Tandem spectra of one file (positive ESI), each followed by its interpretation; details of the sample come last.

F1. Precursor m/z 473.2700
86.0966 100 C5H12N+
185.1650 77 C10H21N2O+
70.0655 64 C4H8N+
213.1600 48 C11H21N2O2+
72.0811 44 C4H10N+
129.1023 44 C6H13N2O+
84.0810 37 C5H10N+
186.0876 26 C7H12N3O3+
244.0930 25 C9H14N3O5+
261.1198 21 C9H17N4O5+
Annotation: Ion formula probably C20H37N6O7+. Estimated probability 0.55. RT = 0.4 min

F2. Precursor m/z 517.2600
70.0655 100 C4H8N+
86.0966 38 C5H12N+
129.1023 37 C6H13N2O+
169.0972 30 C8H13N2O2+
84.0810 30 C5H10N+
141.1023 23 C7H13N2O+
72.0811 20 C4H10N+
147.0764 18 C5H11N2O3+
84.0446 18 C4H6NO+
191.1028 17 C7H15N2O4+
Annotation: Likely formula C21H36N6O9 ([M+H]+, ion C21H37N6O9+). A better scan would help confirm this. Estimated probability 0.84. RT = 0.4 min.
Candidates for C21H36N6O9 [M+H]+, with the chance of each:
  CC(C)C(NC(=O)C(N)CO)C(=O)NC(CC(N)=O)C(=O)N1CCCC1C(=O)NC(C(=O)O)C(C)O (in silico) 11%
  something else 89%

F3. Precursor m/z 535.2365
129.1023 100 C6H13N2O+
84.0810 73 C5H10N+
102.0551 65 C4H8NO2+
535.2366 61 C20H35N6O11+ precursor
262.1400 53 C10H20N3O5+
147.1131 46 C6H15N2O2+
130.0865 44 C6H12NO2+
70.0655 39 C4H8N+
84.0445 37 C4H6NO+
145.0610 32 C5H9N2O3+
Annotation: Likely formula C20H34N6O11 ([M+H]+, ion C20H35N6O11+). A better scan would help confirm this. Estimated probability 0.89. RT = 0.4 min.
Candidates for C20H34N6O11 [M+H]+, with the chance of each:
  NCCCCC(NC(=O)C(CC(=O)O)NC(=O)C(CCC(=O)O)NC(=O)CNC(=O)C(N)CO)C(=O)O (in silico) 13%
  something else 87%

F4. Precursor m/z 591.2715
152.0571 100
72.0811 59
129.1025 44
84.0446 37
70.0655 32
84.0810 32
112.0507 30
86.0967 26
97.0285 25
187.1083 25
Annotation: Fragments with one fitting formula: 129.1025 C6H13N2O+, 112.0507 C4H6N3O+, 97.0285 C5H5O2+, 86.0967 C5H12N+, 84.0810 C5H10N+, 84.0446 C4H6NO+, 72.0811 C4H10N+, 70.0655 C4H8N+. Commonly read as 86.0967 (leucine or isoleucine immonium), 84.0810 (lysine or pipecolate immonium), 84.0446 (glutamate or glutamine fragment), though other structures fit. RT = 0.4 min

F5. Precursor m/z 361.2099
86.0966 100 C5H12N+
129.1023 31 C6H13N2O+
187.1443 23 C9H19N2O2+ loss of C6H10N2O4
72.0811 22 C4H10N+
70.0655 20 C4H8N+
147.0765 18 C5H11N2O3+
84.0810 18 C5H10N+
120.0657 16 C4H10NO3+
84.0445 16 C4H6NO+
74.0603 16 C3H8NO+
Annotation: [M+H]+ of C15H28N4O6; a weak lead is Leu-Gln-Thr, CC(C)CC(N)C(=O)NC(CCC(N)=O)C(=O)NC(C(=O)O)C(C)O or something close to it. Estimated probability 0.52. RT = 0.4 min.
Candidates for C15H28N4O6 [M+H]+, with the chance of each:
  Leu-Gln-Thr, CC(C)CC(N)C(=O)NC(CCC(N)=O)C(=O)NC(C(=O)O)C(C)O 33%
  Leu-Thr-Gln, CC(C)CC(N)C(=O)NC(C(=O)NC(CCC(N)=O)C(=O)O)C(C)O 5%
  Ile-Gln-Thr, CCC(C)C(N)C(=O)NC(CCC(N)=O)C(=O)NC(C(=O)O)C(C)O 5%
  something else 57%

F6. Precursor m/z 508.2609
86.0965 100 C5H12N+
171.0765 16 C7H11N2O3+
284.1599 15 C13H22N3O4+
189.0873 13 C7H13N2O4+
74.0604 12 C3H8NO+
215.1399 12 C10H19N2O3+
70.0655 11 C4H8N+
207.0977 10 C7H15N2O5+
129.1024 7 C6H13N2O+
187.1439 7 C9H19N2O2+
Annotation: Likely formula C20H37N5O10 ([M+H]+, ion C20H38N5O10+). Estimated probability 0.87. RT = 0.5 min

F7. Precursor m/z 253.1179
120.0809 100 C8H10N+ loss of C4H7NO4
156.0769 98
110.0713 64
70.0655 59 C4H8N+ loss of C8H9NO4
235.1192 52
136.0758 43 C8H10NO+ loss of C4H7NO3
182.0814 15 C9H12NO3+ loss of C3H5NO
165.0547 9 C9H9O3+ loss of C3H8N2O
84.0809 8 C5H10N+ loss of C7H7NO4
86.0965 7 C5H12N+ loss of C7H5NO4
Annotation: [M+H]+ of C12H16N2O4; a weak lead is CC(N)C(=O)NC(Cc1ccc(O)cc1)C(=O)O or something close to it. Estimated probability 0.52. RT = 0.5 min.
Candidates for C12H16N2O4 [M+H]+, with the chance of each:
  CC(N)C(=O)NC(Cc1ccc(O)cc1)C(=O)O 52%
  H-Beta-Ala-Tyr-OH, NCCC(=O)NC(Cc1ccc(O)cc1)C(=O)O 5%
  something else 43%

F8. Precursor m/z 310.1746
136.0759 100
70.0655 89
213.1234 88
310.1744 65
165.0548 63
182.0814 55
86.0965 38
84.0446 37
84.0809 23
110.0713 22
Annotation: Fragments with one fitting formula: 136.0759 C8H10NO+, 110.0713 C5H8N3+, 86.0965 C5H12N+, 84.0809 C5H10N+, 84.0446 C4H6NO+, 70.0655 C4H8N+. Commonly read as 136.0759 (tyrosine immonium), 110.0713 (histidine immonium), 86.0965 (leucine or isoleucine immonium), though other structures fit. RT = 0.5 min

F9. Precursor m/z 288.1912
86.0965 100 C5H12N+
72.0811 55 C4H10N+
185.1650 41 C10H21N2O+ loss of C3H5NO3
70.0655 36 C4H8N+
175.1192 21
213.1598 12 C11H21N2O2+ loss of C2H5NO2
171.1493 12 C9H19N2O+ loss of C4H7NO3
84.0809 9 C5H10N+
129.1023 9 C6H13N2O+ loss of C7H13NO3
175.1072 8 C7H15N2O3+ loss of C6H11NO
Annotation: Likely formula C13H25N3O4 ([M+H]+, ion C13H26N3O4+). A better scan would help confirm this. Estimated probability 0.75. RT = 0.5 min

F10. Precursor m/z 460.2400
129.1023 100 C6H13N2O+
86.0966 64 C5H12N+
84.0809 63 C5H10N+
72.0811 37 C4H10N+
147.0765 34 C5H11N2O3+
322.1737 33
70.0655 32 C4H8N+
130.0500 21 C5H8NO3+
84.0446 20 C4H6NO+
225.1209 18
Annotation: Likely formula C19H33N5O8 ([M+H]+, ion C19H34N5O8+). Estimated probability 0.89. RT = 0.5 min

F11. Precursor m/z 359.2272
147.0765 100 C5H11N2O3+
86.0965 86 C5H12N+
130.0500 60 C5H8NO3+
70.0655 50 C4H8N+
72.0811 46 C4H10N+
185.1649 36 C10H21N2O+ loss of C6H10N2O4
129.1023 24 C6H13N2O+
84.0809 22 C5H10N+
84.0445 16 C4H6NO+
183.1494 14 C10H19N2O+ loss of C6H12N2O4
Annotation: [M+H]+ of C16H30N4O5; a weak lead is Leu-Val-Gln, CC(C)CC(N)C(=O)NC(C(=O)NC(CCC(N)=O)C(=O)O)C(C)C or something close to it. Estimated probability 0.51. RT = 0.5 min

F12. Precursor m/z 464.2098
464.2115 100 C19H31N5NaO7+ precursor
86.0966 45 C5H12N+
70.0655 43 C4H8N+
367.1598 32 C14H24N4NaO6+ loss of C5H7NO
72.0811 24 C4H10N+
84.0446 15 C4H6NO+
129.1026 15 C6H13N2O+
110.0713 15 C5H8N3+
102.0550 15 C4H8NO2+
136.0620 13 C5H6N5+
Annotation: Ion formula probably C19H31N5NaO7+. A better scan would help confirm this. Estimated probability 0.63. RT = 0.5 min

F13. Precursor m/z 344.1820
70.0655 100 C4H8N+
86.0966 40 C5H12N+
72.0811 23 C4H10N+
183.1493 19 C10H19N2O+ loss of C5H7NO5
84.0810 19 C5H10N+
129.1022 19 C6H13N2O+
110.0713 17 C5H8N3+
213.0872 13 C9H13N2O4+ loss of C6H13NO2
116.0707 13 C5H10NO2+
84.0446 12 C4H6NO+
Annotation: [M+H]+ of C15H25N3O6; a weak lead is Glu-Val-Pro, CC(C)C(NC(=O)C(N)CCC(=O)O)C(=O)N1CCCC1C(=O)O or something close to it. Estimated probability 0.52. RT = 0.5 min.
Candidates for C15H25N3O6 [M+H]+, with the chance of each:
  Glu-Val-Pro, CC(C)C(NC(=O)C(N)CCC(=O)O)C(=O)N1CCCC1C(=O)O 52%
  Val-Glu-Pro, CC(C)C(N)C(=O)NC(CCC(=O)O)C(=O)N1CCCC1C(=O)O 4%
  Pro-Glu-Val, CC(C)C(NC(=O)C(CCC(=O)O)NC(=O)C1CCCN1)C(=O)O 4%
  something else 40%

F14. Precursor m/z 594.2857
594.2861 100 C24H41N7NaO9+ precursor
84.0809 32 C5H10N+
336.1638 29
129.1021 27 C6H13N2O+
72.0811 22 C4H10N+
70.0652 21 C4H8N+
550.2610 19
382.1703 11 C14H25N5NaO6+
497.2303 11
84.0445 10 C4H6NO+
Annotation: Likely formula C24H41N7O9 ([M+Na]+, ion C24H41N7NaO9+). Another ion of the same compound would help confirm this. Estimated probability 0.85. RT = 0.5 min

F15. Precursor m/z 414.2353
70.0655 100 C4H8N+
173.0922 51 C7H13N2O3+
129.1023 49 C6H13N2O+
72.0811 41 C4H10N+
126.0914 37 C7H12NO+
84.0809 33 C5H10N+
187.1078 28 C8H15N2O3+
86.0966 26 C5H12N+
228.1346 23 C10H18N3O3+ loss of C8H14N2O3
244.1658 20 C11H22N3O3+ loss of C7H10N2O3
Annotation: Ion formula probably C18H32N5O6+. Estimated probability 0.69. RT = 0.5 min

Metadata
Species: Mus musculus
Mass spectrometer: Q Exactive
Study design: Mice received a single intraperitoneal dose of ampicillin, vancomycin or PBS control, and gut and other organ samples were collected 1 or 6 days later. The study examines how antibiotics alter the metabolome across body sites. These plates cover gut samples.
Material: duodenum
Extract: methanol-water (1:1)
Method: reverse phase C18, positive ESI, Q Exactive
Title: ABX 3D Mouse Plates 1-16
MassIVE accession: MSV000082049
